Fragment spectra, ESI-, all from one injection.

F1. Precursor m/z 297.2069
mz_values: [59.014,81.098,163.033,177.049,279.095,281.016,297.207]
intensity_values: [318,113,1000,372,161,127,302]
Ion formula C17H29O4-; adduct and structure open. A better scan would help confirm this. The spectrum may be mixed. Elutes at 61 s. Energy setting: 30.

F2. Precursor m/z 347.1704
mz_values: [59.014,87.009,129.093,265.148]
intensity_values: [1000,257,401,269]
Best ion formula, uncertain: C16H27O8-. A better scan would help confirm this. The spectrum may be mixed. Elutes at 61 s. Energy setting: 30.
Peaks:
- 59.014 = C2H3O2-
- 87.009 = C3H3O3-
- 129.093 = C7H13O2-

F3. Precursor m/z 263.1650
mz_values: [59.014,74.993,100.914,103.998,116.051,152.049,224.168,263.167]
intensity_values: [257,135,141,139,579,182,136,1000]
Unknown. The spectrum may be mixed. Elutes at 62 s. Energy setting: 30.

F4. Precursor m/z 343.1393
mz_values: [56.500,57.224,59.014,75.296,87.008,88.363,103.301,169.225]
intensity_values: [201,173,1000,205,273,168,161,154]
Ion formula C16H23O8-; adduct and structure open. The spectrum may be mixed. Elutes at 62 s. Energy setting: 30.
Peaks:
- 59.014 = C2H3O2-
- 87.008 = C3H3O3-

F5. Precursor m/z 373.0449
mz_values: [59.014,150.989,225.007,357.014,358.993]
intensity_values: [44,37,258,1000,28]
Tentative formulas, best first: C12H13N4O8S- (89% of fragment height). Elutes at 62 s. Energy setting: 30.

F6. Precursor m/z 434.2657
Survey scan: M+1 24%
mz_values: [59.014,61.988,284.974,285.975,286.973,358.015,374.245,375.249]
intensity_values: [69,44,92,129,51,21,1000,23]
C23H36N3O5-; most likely C21H33N3O3 as [M+CH3COO]-. No structure assigned. Class: Benzene and substituted derivatives. Elutes at 62 s. Energy setting: 30.
Peaks:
- 59.014 = C2H3O2-
- 374.245 = C21H32N3O3- loss of C2H4O2
Structure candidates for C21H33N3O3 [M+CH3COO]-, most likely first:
- 49% CC(C)(C)C(=O)Nc1cc(NC(=O)C(C)(C)C)cc(NC(=O)C(C)(C)C)c1
- 4% N-[3,5-bis(3-methylbutanoylamino)phenyl]-3-methylbutanamide, CC(C)CC(=O)Nc1cc(NC(=O)CC(C)C)cc(NC(=O)CC(C)C)c1
- 47% other

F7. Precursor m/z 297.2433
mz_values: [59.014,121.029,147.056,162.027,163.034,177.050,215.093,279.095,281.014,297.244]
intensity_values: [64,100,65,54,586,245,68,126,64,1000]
Ion formula C18H33O3-; adduct and structure open. A better scan would help confirm this. The spectrum may be mixed. Elutes at 62 s. Energy setting: 30.

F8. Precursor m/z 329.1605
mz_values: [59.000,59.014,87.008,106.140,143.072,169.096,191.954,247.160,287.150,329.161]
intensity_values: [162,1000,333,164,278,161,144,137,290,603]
Best ion formula, uncertain: C16H25O7-. A better scan would help confirm this. The spectrum may be mixed. Elutes at 63 s. Energy setting: 30.
Peaks:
- 59.014 = C2H3O2-
- 87.008 = C3H3O3-
- 143.072 = C7H11O3-
- 287.150 = C14H23O6- loss of C2H2O
- 329.161 = C16H25O7- precursor

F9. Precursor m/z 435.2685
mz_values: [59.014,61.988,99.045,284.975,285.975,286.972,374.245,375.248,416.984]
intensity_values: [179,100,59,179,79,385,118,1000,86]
Best ion formula, uncertain: C23H36N3O5-. The selected precursor is its M+1 isotope peak. The spectrum may be mixed. Elutes at 63 s. Energy setting: 30.

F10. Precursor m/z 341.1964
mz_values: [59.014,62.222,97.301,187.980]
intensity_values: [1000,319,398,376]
Ion formula C18H29O6-; adduct and structure open. A better scan would help confirm this. The spectrum may be mixed. Elutes at 63 s. Energy setting: 30.

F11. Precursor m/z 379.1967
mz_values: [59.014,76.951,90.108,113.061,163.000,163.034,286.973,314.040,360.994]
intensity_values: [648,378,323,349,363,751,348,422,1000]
Best ion formula, uncertain: C17H31O9-. Another ion of the same compound would help confirm this. Much of the strong signal is not assigned to this ion. The spectrum may be mixed. Elutes at 63 s. Energy setting: 30.

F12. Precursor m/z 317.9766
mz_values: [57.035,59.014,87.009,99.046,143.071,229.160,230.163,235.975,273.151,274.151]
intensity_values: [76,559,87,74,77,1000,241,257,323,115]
Likely salt cluster ion: C6H11NO8PNaK-. A better scan would help confirm this. The spectrum may be mixed. Elutes at 63 s. Energy setting: 30.

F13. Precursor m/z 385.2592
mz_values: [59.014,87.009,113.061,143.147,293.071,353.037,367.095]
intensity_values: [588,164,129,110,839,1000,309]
Ion formula C21H37O6-; adduct and structure open. A better scan would help confirm this. Much of the strong signal is not assigned to this ion. The spectrum may be mixed. Elutes at 63 s. Energy setting: 30.

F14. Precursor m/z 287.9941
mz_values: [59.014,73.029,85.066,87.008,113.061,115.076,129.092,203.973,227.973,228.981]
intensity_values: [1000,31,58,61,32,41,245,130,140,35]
Losses from the precursor: C2H4O2 to 227.973. Elutes at 64 s. Energy setting: 30.

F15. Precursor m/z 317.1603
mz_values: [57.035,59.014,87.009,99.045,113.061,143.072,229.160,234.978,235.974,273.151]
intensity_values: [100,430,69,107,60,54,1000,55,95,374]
Best ion formula, uncertain: C15H25O7-. A better scan would help confirm this. Much of the strong signal is not assigned to this ion. The spectrum may be mixed. Elutes at 64 s. Energy setting: 30.

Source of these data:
Organism: Caenorhabditis elegans
Instrument: Thermo Orbitrap ID-X Tribrid
Medium: NGM plates with OP50, 51 mM NaCl
Method: negative mode lipidomics, C18
Material: whole worms (day 1 adults)
Genotype: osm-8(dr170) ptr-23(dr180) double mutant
Time: day 1 adult
Run details: sample source: C.Elegans tissue
Dataset: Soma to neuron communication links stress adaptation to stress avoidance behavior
